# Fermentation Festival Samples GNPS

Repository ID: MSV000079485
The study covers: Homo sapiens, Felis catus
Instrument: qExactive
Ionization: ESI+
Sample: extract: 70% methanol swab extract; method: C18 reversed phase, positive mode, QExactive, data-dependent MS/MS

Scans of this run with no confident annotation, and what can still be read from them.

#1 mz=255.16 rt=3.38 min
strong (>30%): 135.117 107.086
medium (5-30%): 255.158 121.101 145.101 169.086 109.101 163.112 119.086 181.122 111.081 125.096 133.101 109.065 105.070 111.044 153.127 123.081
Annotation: Low-mass fragments fit 163.112 C11H15O+, 135.117 C10H15+, 133.101 C10H13+, 125.096 C8H13O+, 123.081 C8H11O+, 119.086 C9H11+, 111.081 C7H11O+, 111.044 C6H7O2+, 109.101 C8H13+, 109.065 C7H9O+, 107.086 C8H11+, 105.070 C8H9+.

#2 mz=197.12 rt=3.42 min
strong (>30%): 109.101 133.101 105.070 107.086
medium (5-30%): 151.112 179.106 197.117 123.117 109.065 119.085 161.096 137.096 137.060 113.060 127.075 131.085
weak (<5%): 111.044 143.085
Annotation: Low-mass fragments fit 131.085 C10H11+.

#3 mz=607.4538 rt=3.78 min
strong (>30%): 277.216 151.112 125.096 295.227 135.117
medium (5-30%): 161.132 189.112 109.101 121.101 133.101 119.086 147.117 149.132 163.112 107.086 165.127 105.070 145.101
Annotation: Low-mass fragments fit 165.127 C11H17O+, 163.112 C11H15O+, 161.132 C12H17+, 151.112 C10H15O+, 149.132 C11H17+, 147.117 C11H15+, 145.101 C11H13+, 135.117 C10H15+, 133.101 C10H13+, 125.096 C8H13O+, 119.086 C9H11+, 109.101 C8H13+, 107.086 C8H11+, 105.070 C8H9+.

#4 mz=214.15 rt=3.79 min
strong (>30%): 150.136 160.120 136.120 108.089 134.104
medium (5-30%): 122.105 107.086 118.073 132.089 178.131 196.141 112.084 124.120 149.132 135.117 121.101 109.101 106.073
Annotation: No annotation.

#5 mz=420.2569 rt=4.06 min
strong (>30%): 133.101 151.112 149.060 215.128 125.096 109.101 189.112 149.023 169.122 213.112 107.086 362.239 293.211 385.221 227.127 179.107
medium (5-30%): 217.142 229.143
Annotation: Low-mass fragments fit 169.122 C10H17O2+, 151.112 C10H15O+, 133.101 C10H13+, 125.096 C8H13O+, 109.101 C8H13+, 107.086 C8H11+.

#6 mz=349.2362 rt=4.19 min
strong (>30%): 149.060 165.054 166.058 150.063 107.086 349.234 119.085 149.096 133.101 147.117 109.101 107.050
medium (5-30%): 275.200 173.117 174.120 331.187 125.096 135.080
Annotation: Low-mass fragments fit 173.117 C9H17O3+, 149.096 C10H13O+, 147.117 C11H15+, 135.080 C9H11O+, 133.101 C10H13+, 125.096 C8H13O+, 119.085 C9H11+, 109.101 C8H13+, 107.086 C8H11+, 107.050 C7H7O+.

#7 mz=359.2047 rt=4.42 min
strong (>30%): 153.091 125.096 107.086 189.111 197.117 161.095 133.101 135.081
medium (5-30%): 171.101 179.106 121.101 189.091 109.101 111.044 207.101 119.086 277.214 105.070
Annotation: Low-mass fragments fit 135.081 C9H11O+, 133.101 C10H13+, 125.096 C8H13O+, 119.086 C9H11+, 111.044 C6H7O2+, 109.101 C8H13+, 107.086 C8H11+, 105.070 C8H9+.

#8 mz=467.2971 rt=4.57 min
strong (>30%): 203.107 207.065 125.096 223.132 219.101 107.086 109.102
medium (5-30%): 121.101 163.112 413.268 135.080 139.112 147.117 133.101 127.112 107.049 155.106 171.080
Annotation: Low-mass fragments fit 163.112 C11H15O+, 147.117 C11H15+, 139.112 C9H15O+, 133.101 C10H13+, 127.112 C8H15O+, 109.102 C8H13+, 107.086 C8H11+, 107.049 C7H7O+.
